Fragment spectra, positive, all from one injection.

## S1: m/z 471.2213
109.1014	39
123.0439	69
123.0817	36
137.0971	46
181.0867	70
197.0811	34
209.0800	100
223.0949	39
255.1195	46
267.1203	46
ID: Ranked ion formulas (unconfirmed): C21H36NaO10+, score 0.13. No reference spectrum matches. It comes off at 609 s.

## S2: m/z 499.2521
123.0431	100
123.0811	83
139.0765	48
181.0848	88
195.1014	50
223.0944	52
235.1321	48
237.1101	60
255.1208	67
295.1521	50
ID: Best ion formula, uncertain: C23H40NaO10+. It comes off at 605 s.
Assigned peaks: 295.1521 C14H24NaO5+; 235.1321 C12H20NaO3+; 223.0944 C10H16NaO4+; 181.0848 C8H14NaO3+; 139.0765 C8H11O2+

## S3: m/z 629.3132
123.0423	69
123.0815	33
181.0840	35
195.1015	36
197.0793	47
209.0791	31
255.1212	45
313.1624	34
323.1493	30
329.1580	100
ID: No confident formula. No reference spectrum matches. It comes off at 617 s.

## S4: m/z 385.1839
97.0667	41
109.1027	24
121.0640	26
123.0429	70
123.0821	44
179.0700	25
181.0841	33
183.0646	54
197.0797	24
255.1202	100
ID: Fragments with one fitting formula: 109.1027 C8H13+. Ranked ion formulas (unconfirmed): C17H30NaO8+, score 0.15. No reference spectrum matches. It comes off at 616 s.

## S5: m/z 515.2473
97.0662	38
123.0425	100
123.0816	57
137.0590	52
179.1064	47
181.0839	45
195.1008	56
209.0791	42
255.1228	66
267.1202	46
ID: No confident formula. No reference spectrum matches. It comes off at 603 s.

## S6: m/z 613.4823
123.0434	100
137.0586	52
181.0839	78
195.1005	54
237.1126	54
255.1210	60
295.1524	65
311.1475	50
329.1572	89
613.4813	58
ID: The ion is C39H65O5+. A better scan would help confirm this. It comes off at 604 s.

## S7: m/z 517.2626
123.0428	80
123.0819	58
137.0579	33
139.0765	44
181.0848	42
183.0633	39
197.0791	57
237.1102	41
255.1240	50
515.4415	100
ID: No confident formula. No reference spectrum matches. It comes off at 617 s.

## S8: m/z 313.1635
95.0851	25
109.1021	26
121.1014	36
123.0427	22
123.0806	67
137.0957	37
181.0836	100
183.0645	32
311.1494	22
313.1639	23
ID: Best ion formula, uncertain: C14H26NaO6+. The call may need more than this one scan. It comes off at 613 s.
Assigned peaks: 313.1639 C14H26NaO6+ (precursor); 183.0645 C7H12NaO4+ loss of C7H14O2; 181.0836 C8H14NaO3+ loss of C6H12O3; 109.1021 C8H13+

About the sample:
Source given for the study: food metagenome
Acquired on: maXis
Method: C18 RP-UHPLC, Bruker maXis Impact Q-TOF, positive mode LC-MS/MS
Material: food and beverage
Extract: ethanol
Dataset: Global Foodomics dataset 3500
Repository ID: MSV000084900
